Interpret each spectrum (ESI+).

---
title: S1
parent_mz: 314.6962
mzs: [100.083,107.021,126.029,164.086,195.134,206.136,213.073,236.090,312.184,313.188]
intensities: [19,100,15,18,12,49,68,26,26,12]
Unassigned. Observed at 21 s.

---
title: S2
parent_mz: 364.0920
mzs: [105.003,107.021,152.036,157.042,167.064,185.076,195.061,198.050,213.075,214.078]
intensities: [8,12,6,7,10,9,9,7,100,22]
Unknown. Observed at 38 s.

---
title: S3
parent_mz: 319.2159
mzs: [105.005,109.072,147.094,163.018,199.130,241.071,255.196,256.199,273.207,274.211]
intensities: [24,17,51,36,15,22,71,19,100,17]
Not annotated. Observed at 61 s.

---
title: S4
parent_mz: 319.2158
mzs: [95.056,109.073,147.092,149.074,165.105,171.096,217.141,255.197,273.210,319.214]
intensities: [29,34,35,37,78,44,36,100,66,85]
Precursor loses CH2O2 to 273.210. Observed at 122 s.

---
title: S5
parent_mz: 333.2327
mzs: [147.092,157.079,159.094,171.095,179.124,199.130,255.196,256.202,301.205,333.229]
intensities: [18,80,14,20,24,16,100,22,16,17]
Precursor loses CH4O to 301.205. By mass alone: 147.092 C9H11N2+. Observed at 157 s.

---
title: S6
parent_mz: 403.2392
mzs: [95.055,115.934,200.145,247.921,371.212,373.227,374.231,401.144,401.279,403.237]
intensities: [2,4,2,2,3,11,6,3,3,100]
Precursor loses CH2O to 373.227, CH4O to 371.212. Observed at 162 s.

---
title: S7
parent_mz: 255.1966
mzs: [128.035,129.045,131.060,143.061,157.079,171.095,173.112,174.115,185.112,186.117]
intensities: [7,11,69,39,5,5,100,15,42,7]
Unknown. Observed at 187 s.

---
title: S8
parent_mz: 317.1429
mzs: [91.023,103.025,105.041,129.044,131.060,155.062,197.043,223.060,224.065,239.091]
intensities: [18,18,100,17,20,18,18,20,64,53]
By mass alone: 131.060 C8H7N2+. Observed at 189 s.

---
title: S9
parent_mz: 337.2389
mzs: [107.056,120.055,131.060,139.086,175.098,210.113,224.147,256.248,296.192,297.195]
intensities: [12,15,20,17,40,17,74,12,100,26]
By mass alone: 131.060 C8H7N2+. Observed at 223 s.

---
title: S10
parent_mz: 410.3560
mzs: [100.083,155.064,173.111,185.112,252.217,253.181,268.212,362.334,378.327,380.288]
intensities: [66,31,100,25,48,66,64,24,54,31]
No confident match or formula. Observed at 236 s.

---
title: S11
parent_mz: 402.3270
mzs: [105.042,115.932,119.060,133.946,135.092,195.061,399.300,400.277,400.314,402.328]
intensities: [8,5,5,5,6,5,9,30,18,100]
By mass alone: 119.060 C7H7N2+. Observed at 236 s.

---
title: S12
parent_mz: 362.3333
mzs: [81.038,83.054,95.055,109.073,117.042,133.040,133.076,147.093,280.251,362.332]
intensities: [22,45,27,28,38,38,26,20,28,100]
By mass alone: 133.076 C8H9N2+. Observed at 237 s.

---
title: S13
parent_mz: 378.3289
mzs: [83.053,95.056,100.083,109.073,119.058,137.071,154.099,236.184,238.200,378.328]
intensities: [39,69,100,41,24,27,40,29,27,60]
By mass alone: 137.071 C7H9N2O+. Observed at 248 s.

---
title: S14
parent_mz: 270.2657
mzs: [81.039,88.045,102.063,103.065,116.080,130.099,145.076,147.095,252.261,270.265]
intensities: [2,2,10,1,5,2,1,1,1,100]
Not annotated. Observed at 260 s.

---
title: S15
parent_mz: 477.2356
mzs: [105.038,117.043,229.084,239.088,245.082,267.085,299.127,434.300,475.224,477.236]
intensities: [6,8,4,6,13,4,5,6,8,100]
Unknown. Observed at 262 s.

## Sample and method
Species: Moorena bouillonii
MS platform: impact HD
Sample metadata: latitude and longitude as deposited: 13.44 N, 144.64 E; material: cyanobacterial biomass; setting: Guam; shrimp association: nonshrimp; extract: dichloromethane-methanol (2:1)
Study: Moorena bouillonii extracts
